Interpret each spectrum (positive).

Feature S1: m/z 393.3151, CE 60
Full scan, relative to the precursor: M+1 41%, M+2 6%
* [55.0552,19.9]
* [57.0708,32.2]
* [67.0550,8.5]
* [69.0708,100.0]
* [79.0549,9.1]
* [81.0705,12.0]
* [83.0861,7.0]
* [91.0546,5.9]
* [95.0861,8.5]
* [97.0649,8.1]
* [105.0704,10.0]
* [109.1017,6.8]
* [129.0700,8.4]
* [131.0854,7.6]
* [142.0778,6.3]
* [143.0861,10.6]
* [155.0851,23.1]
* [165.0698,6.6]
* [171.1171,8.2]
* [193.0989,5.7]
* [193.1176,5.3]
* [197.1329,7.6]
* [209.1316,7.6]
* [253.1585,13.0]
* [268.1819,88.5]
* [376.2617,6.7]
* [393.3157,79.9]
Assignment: Ion C28H41O+, likely [M+H]+ of C28H40O; structure open. RT 772 s.
Chance of each structure for C28H40O [M+H]+: Ergosta-4,6,8(14),22-tetraen-3-one, CC(C)C(C)C=CC(C)C1CCC2=C3C=CC4=CC(=O)CCC4(C)C3CCC21C (0.36); not listed (0.64)
Peak assignments: 55.0552 C4H7+; 57.0708 C4H9+; 67.0550 C5H7+; 69.0708 C5H9+; 79.0549 C6H7+; 81.0705 C6H9+; 83.0861 C6H11+; 91.0546 C7H7+; 95.0861 C7H11+; 97.0649 C6H9O+; 105.0704 C8H9+; 109.1017 C8H13+; 129.0700 C10H9+; 131.0854 C10H11+; 143.0861 C11H11+; 165.0698 C13H9+; 171.1171 C13H15+; 197.1329 C15H17+; 393.3157 precursor

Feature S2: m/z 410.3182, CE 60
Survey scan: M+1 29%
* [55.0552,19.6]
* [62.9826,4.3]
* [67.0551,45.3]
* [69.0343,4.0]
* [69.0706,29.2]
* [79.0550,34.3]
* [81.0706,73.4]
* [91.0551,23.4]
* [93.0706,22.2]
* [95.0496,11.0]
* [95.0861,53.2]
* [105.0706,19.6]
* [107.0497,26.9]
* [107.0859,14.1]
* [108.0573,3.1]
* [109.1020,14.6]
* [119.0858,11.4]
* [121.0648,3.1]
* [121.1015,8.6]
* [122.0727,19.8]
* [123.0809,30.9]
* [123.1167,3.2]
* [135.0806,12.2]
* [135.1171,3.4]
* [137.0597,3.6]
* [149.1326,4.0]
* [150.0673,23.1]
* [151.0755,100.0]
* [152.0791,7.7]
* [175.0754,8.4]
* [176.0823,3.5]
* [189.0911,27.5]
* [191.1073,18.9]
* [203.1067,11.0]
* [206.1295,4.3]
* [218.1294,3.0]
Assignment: Low-mass fragments fit 123.0809 C8H11O+, 121.1015 C9H13+, 119.0858 C9H11+, 109.1020 C8H13+, 107.0859 C8H11+, 107.0497 C7H7O+, 105.0706 C8H9+, 95.0861 C7H11+, 95.0496 C6H7O+, 93.0706 C7H9+, 91.0551 C7H7+, 81.0706 C6H9+, 79.0550 C6H7+, 69.0706 C5H9+. Often a marker: 91.0551 (benzyl or tropylium); isomers are possible. RT 774 s.

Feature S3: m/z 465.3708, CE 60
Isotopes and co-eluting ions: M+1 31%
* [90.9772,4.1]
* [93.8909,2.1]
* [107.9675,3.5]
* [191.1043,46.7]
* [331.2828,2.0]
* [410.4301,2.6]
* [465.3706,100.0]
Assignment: Ion C30H50NaO2+, likely [M+Na]+ of C30H50O2; structure open. Another ion of the same compound would help confirm this. RT 776 s.
Peak assignments: 191.1043 C10H16NaO2+; 465.3706 precursor

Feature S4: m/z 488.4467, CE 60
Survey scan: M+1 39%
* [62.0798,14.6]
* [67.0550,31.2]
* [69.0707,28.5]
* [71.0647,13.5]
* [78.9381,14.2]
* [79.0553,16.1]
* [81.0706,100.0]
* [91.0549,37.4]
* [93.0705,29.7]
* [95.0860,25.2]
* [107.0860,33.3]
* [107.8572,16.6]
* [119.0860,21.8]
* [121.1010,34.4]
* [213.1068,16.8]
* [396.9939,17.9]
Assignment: Tentative composition C32H58NO2+. RT 778 s.
Peak assignments: 67.0550 C5H7+; 69.0707 C5H9+; 79.0553 C6H7+; 81.0706 C6H9+; 91.0549 C7H7+; 93.0705 C7H9+; 95.0860 C7H11+; 107.0860 C8H11+; 119.0860 C9H11+; 121.1010 C9H13+

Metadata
Species: Rattus norvegicus
MS platform: Thermo Q Exactive Orbitrap
Sample: treatment: normal saline (CCl4 model control); material: feces; health: CCl4-induced liver fibrosis; time: 2 weeks; concentration: 0.90%; chromatography: Reversed phase; ACQUITY UPLC HSS T3 (100 x 2.1mm, 1.8um)
Title: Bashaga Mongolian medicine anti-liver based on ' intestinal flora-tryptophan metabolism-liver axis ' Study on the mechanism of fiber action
